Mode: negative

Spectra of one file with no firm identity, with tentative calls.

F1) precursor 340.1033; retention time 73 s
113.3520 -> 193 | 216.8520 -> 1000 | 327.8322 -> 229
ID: The ion is C15H18NO8-. This scan alone may not settle the call. Much of the strong signal is not assigned to this ion.

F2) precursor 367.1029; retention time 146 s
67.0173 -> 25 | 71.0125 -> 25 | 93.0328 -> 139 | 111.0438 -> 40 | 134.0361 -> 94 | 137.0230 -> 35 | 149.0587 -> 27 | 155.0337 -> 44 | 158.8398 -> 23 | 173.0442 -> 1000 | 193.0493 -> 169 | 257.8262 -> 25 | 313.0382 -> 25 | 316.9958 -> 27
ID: [M-H]- of C17H20O9; best candidate, uncertain: 4-Feruloylquinic acid, COc1cc(C=CC(=O)OC2C(O)CC(O)(C(=O)O)CC2O)ccc1O.

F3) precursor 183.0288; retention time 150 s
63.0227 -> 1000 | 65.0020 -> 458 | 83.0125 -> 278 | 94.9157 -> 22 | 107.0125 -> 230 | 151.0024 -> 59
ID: Ion formula probably C8H7O5-. This scan alone may not settle the call.

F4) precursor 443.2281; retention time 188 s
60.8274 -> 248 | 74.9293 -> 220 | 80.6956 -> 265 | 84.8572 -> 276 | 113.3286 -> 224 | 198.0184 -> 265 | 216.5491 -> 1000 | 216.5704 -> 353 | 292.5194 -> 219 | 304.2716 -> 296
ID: The ion is C22H35O9-. This scan alone may not settle the call. Much of the strong signal is not assigned to this ion.

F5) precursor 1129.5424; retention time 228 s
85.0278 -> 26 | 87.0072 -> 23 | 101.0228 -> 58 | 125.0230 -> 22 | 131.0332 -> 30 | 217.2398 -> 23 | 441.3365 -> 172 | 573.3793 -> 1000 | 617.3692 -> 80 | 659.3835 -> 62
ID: The ion is C55H85O24-. Much of the strong signal is not assigned to this ion.

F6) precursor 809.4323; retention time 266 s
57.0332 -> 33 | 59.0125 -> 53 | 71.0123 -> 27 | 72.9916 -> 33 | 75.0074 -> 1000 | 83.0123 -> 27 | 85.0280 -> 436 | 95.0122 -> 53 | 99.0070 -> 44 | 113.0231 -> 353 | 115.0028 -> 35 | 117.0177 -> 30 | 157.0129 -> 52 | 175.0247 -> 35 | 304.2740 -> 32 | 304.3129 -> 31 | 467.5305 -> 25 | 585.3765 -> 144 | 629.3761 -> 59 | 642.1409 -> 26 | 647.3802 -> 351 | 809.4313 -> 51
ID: Mass differences fit C6H10O5 to 647.3802. Main product ions: 647.3802 C36H55O10-, 629.3761 C29H57O14-. Likely formula C42H66O15 ([M-H]-, ion C42H65O15-).

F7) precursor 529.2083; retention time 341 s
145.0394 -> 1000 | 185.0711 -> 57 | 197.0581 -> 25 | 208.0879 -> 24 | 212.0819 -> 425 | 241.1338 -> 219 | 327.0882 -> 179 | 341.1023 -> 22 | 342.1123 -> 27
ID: Likely formula C28H28N4O4 ([M+HCOO]-, ion C29H29N4O6-).

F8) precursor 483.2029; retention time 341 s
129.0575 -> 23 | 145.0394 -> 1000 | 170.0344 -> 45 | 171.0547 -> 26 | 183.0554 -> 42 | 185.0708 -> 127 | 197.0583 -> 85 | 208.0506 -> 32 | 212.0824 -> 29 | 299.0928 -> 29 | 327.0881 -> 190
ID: The ion is C28H27N4O4-.

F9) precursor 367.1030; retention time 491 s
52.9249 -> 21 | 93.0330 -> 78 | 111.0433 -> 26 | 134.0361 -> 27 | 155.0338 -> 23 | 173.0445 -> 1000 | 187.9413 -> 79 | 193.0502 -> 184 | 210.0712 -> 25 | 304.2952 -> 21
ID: [M-H]- of C17H20O9; best candidate, uncertain: 4-Feruloylquinic acid, COc1cc(C=CC(=O)OC2C(O)CC(O)(C(=O)O)CC2O)ccc1O.
